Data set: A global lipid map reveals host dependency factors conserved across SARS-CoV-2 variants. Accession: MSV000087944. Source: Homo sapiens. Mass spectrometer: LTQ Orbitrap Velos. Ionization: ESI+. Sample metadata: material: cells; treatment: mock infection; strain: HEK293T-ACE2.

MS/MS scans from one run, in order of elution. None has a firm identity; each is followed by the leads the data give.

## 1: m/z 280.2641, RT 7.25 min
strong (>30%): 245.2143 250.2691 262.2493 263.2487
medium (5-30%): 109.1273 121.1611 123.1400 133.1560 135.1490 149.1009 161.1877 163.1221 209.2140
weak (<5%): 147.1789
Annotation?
Ion formula probably C18H34NO+. May be an in-source fragment. Some main peaks are unassigned, so the spectrum may be mixed.

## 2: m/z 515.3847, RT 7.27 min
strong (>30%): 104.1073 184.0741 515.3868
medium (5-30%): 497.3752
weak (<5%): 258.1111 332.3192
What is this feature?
Losses from the precursor: H2O to 497.3752. Small ions: 104.1073 C5H14NO+. No confident formula. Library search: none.

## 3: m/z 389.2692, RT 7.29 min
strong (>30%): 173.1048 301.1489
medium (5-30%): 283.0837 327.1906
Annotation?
Composition C24H37O4+; not identified further. A better scan would help confirm this. Some main peaks are unassigned, so the spectrum may be mixed.

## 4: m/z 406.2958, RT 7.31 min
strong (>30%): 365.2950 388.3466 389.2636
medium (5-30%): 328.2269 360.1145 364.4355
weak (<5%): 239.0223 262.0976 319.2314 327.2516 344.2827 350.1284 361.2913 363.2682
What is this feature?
Ion formula probably C24H40NO4+.

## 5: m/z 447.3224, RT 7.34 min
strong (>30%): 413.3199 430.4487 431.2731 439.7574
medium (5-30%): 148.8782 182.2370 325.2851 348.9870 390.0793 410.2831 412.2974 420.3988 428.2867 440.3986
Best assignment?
Ion formula probably C26H43N2O4+. This ion alone may not settle the call. Some main peaks are unassigned, so the spectrum may be mixed.

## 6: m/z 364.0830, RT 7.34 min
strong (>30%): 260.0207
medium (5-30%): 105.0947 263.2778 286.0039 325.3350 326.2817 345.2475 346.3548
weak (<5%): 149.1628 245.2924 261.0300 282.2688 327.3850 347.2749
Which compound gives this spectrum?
Composition C21H18NOS2+; not identified further. A better scan would help confirm this. Some main peaks are unassigned, so the spectrum may be mixed.

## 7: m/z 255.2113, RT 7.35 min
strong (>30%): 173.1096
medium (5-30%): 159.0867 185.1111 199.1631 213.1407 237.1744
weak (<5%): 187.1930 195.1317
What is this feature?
Composition C19H27+; not identified further. A better scan would help confirm this. Some main peaks are unassigned, so the spectrum may be mixed.

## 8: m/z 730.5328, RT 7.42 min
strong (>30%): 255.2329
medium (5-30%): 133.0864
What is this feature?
[M+NH4]+ of C36H72O13; probably CCCCCCCCCCCCCC(=O)OCCOCCOCCOCCOCCOCCOCCOCCOCCOCCOCCO or a near isomer. Class: Fatty Acyls. (p = 0.76).
Structure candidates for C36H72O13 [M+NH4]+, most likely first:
CCCCCCCCCCCCCC(=O)OCCOCCOCCOCCOCCOCCOCCOCCOCCOCCOCCO 76%
none of these 24%
Assigned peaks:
m/z 133.0864 C6H13O3+
m/z 255.2329 C16H31O2+
